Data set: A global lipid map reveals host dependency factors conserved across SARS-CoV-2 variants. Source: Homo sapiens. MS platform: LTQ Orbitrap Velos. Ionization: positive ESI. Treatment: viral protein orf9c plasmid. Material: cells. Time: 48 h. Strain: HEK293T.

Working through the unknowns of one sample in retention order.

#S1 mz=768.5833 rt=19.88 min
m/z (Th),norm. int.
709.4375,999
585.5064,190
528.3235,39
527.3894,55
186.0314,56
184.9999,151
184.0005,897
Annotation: Ion formula probably C44H81NO7P+. What was isolated is the M+2 isotope of that ion. Estimated probability 0.54.

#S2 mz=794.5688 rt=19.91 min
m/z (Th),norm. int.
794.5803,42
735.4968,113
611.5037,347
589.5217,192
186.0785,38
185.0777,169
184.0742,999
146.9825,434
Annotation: Ion formula probably C43H82NNaO8P+. Likely class: Glycerophospholipids. Estimated probability 0.67.
Fragment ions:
- m/z 735.4968 C40H73NaO8P+ loss of C3H9N
- m/z 589.5217 C38H69O4+
- m/z 146.9825 C2H5NaO4P+

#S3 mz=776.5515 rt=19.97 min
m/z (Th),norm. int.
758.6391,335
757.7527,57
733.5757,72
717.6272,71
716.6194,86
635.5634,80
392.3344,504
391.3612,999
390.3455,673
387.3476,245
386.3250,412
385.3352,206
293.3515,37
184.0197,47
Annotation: Ion formula probably C45H77NO7P+. What was isolated is the M+2 isotope of that ion.

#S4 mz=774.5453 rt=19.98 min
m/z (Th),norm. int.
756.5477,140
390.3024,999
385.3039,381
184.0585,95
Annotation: A weak lead: PE 40:6, C45H78NO8P, [M+H-H2O]+. This scan alone may not settle the call. Estimated probability 0.68.
Fragment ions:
- m/z 390.3024 C24H40NO3+

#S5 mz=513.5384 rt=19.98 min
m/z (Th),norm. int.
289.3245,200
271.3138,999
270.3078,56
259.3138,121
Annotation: Reads as inorganic or metal-containing ion. This scan alone may not settle the call. Estimated probability 0.78.

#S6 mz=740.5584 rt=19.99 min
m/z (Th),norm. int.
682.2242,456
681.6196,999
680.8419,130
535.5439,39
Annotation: Ion formula probably C40H80NNaO7P+. This scan alone may not settle the call. Much of the strong signal is not assigned to this ion.

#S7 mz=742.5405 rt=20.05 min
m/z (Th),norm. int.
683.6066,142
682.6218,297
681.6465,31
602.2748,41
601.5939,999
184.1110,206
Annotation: Ion formula probably C41H77NO8P+. This scan alone may not settle the call. Much of the strong signal is not assigned to this ion.

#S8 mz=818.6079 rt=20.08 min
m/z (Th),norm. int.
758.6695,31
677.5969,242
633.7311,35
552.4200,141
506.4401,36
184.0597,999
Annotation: Ion formula probably C48H85NO7P+. This scan alone may not settle the call.

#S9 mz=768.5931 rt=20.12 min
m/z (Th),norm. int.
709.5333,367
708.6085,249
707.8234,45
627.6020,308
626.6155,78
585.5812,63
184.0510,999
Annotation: Ion formula probably C44H83NO7P+. This scan alone may not settle the call. Estimated probability 0.70.

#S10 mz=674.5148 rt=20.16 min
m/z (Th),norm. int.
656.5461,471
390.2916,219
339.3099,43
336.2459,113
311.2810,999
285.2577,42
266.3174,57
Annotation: Ion formula probably C37H73NO7P+. This scan alone may not settle the call.

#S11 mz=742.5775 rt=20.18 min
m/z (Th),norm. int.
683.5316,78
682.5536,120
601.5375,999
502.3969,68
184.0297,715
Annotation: C42H81NO7P+; most likely C42H80NO7P as [M+H]+. No structure assigned. This scan alone may not settle the call. Estimated probability 0.76.
Fragment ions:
- m/z 682.5536 C40H77NO5P+ loss of C2H4O2
- m/z 184.0297 C8H9O3P+•

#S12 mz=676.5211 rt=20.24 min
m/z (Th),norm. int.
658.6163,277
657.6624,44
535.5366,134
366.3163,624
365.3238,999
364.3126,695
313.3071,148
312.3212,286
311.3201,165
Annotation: Ion formula probably C37H73NO7P+. What was isolated is the M+2 isotope of that ion.

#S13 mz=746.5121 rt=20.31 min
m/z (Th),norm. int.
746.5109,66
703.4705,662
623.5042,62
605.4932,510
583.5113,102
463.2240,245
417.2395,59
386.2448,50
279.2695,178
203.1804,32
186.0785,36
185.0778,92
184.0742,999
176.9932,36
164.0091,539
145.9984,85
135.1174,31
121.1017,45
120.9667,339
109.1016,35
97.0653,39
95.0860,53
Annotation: Ion formula probably C41H74NNaO7P+. Likely class: Glycerophospholipids. Estimated probability 0.72.
Fragment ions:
- m/z 746.5109 precursor
- m/z 703.4705 C39H69NaO7P+ loss of C2H5N
- m/z 583.5113 C39H67O3+ loss of C2H7NNaO4P
- m/z 463.2240 C23H37NaO6P+
- m/z 417.2395 C19H39NaO6P+
- m/z 386.2448 C18H38NNaO4P+
- m/z 279.2695 C19H35O+
- m/z 164.0091 C2H8NNaO4P+
- m/z 145.9984 C2H6NNaO3P+
- m/z 121.1017 C9H13+
- m/z 95.0860 C7H11+

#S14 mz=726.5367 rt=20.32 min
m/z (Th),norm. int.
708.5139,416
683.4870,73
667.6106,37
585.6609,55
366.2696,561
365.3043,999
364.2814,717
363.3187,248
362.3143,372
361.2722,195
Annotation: Composition C41H75NO7P+; not identified further. What was isolated is the M+2 isotope of that ion.

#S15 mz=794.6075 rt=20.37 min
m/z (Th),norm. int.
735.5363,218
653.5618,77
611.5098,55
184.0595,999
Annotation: Ion formula probably C46H85NO7P+. This scan alone may not settle the call.
